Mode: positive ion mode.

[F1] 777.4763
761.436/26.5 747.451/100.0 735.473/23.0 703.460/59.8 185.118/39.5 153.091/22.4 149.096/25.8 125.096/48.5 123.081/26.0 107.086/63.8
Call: Best ion formula, uncertain: C41H70NaO12+. This scan alone may not settle the call. Retention 14.3 min.

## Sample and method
Organism listed for the study: Streptomyces
Acquired on: Q Exactive
Study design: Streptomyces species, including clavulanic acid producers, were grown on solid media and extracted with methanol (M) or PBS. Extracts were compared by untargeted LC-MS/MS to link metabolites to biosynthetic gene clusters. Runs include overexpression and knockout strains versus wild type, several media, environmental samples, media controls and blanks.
Extract: methanol
Genotype: wild type
Medium: MYM
Project: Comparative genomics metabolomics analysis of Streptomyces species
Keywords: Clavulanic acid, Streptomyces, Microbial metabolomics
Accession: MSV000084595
